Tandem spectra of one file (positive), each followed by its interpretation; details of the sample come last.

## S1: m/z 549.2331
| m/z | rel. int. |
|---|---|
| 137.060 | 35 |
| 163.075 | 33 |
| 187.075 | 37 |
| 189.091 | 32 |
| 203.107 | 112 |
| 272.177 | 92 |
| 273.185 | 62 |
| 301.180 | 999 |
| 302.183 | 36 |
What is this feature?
Likely formula C28H36O11 ([M+H]+, ion C28H37O11+). Confidence 0.71. Collision energy 27.5.

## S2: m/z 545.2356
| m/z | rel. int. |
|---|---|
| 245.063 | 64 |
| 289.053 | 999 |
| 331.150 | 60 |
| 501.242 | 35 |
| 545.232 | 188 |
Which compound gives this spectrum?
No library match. No formula scored well. Collision energy 27.5.

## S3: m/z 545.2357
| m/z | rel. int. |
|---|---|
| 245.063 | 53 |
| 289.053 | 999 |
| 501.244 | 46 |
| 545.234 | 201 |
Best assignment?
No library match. Ranked ion formulas (unconfirmed): C27H38NaO10+, score 0.72. The first would be C27H38O10 as [M+Na]+. If C27H38NaO10+: main product ions: 289.053 C9H14NaO9+, 245.063 C8H14NaO7+. Collision energy 27.5.

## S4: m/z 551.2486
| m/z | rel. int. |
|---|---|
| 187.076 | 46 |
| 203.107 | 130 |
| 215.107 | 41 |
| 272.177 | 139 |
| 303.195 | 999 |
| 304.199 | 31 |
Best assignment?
Best ion formula, uncertain: C28H39O11+. Confidence 0.79. Collision energy 27.5.

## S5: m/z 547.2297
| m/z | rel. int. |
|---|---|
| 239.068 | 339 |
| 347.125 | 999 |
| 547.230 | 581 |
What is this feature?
Main product ions: 347.125 C20H20NaO4+, 239.068 C13H12NaO3+. Best ion formula, uncertain: C30H36NaO8+. Confidence 0.80. Collision energy 27.5.
Structure candidates for C30H36O8 [M+Na]+, most likely first: CCCCCCc1ccc2c(c1OC(=O)OCCCC)C(=O)c1c(OC(=O)OCCCC)cccc1C2=O 0.20; other 0.80

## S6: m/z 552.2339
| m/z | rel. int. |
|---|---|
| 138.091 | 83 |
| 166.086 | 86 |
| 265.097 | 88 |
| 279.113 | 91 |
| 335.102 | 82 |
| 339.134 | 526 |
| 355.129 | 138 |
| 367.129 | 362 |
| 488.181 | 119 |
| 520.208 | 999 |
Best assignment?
Likely formula C29H33N3O8 ([M+H]+, ion C29H34N3O8+). Likely class: Tetrapyrroles and derivatives. Confidence 0.75. Collision energy 27.5.

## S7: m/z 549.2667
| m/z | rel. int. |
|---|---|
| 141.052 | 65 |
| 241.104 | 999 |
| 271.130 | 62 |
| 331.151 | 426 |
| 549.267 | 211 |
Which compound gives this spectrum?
Fragment formulas: 331.151 C17H24NaO5+, 241.104 C10H18NaO5+. Best ion formula, uncertain: C27H42NaO10+. Confidence 0.51. Collision energy 27.5.

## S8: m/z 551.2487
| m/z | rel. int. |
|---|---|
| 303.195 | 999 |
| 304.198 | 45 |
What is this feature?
Best ion formula, uncertain: C28H39O11+. Confidence 0.79. Collision energy 27.5.
